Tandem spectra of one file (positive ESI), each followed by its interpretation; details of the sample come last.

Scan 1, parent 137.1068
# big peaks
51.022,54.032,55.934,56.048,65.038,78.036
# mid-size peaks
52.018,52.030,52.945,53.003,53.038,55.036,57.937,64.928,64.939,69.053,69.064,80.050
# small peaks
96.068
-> Ion C8H13N2+, likely [M+H]+ of C8H12N2; structure open. It comes off at 0.7 min.
Peak assignments: m/z 80.050 C5H6N+ (loss of C3H7N) | m/z 65.038 C5H5+ (loss of C3H8N2) | m/z 56.048 C3H6N+ (loss of C5H7N) | m/z 54.032 C3H4N+ (loss of C5H9N) | m/z 53.038 C4H5+ (loss of C4H8N2) | m/z 52.018 C3H2N+ (loss of C5H11N) | m/z 51.022 C4H3+ (loss of C4H10N2)
Structure candidates for C8H12N2 [M+H]+, most likely first: 2,3,5,6-Tetramethylpyrazine, Cc1nc(C)c(C)nc1C 0.34 | N-methyl-2-[[(2Z)-penta-2,4-dienylidene]amino]ethenamine, C=CC=CC=NC=CNC 0.12 | 2-N-ethenyl-1-N-[(Z)-prop-1-enyl]propane-1,2-diimine, C=CN=C(C)C=NC=CC 0.08 | something else 0.46

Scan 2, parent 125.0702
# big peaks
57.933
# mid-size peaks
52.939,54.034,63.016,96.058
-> Best ion formula, uncertain: C6H9N2O+. A better scan would help confirm this. Much of the strong signal is not assigned to this ion. It comes off at 0.7 min.

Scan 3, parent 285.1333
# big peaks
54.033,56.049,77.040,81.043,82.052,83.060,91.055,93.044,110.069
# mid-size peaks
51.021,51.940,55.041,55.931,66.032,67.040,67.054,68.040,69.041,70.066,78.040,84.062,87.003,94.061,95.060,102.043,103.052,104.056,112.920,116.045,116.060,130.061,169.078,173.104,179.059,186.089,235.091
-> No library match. Candidate ion formulas, none certain: C15H17N4O2+ (80% of fragment height). Top candidate: [M+H]+ of C15H16N4O2. Assuming C15H17N4O2+: fragment formulas: 179.059 C12H7N2+, 130.061 C4H8N3O2+, 116.045 C3H6N3O2+, 110.069 C5H8N3+, 103.052 C8H7+, 95.060 C5H7N2+, 93.044 C5H5N2+, 91.055 C7H7+, 83.060 C4H7N2+, 81.043 C4H5N2+, 77.040 C6H5+, 70.066 C4H8N+, 67.054 C5H7+, 56.049 C3H6N+, 54.033 C3H4N+. It comes off at 0.7 min.

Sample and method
Organism or sample type: Antarctic bacteria
Mass spectrometer: Agilent QTOF
Study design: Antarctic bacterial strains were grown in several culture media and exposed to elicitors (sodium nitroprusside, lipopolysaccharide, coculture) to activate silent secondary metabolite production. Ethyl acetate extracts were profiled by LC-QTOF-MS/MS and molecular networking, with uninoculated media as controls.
Sample metadata: medium: YES
Project: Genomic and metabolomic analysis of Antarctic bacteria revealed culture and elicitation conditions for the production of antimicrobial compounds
Tags: Metabolome, Antarctic, Bacteria
Accession: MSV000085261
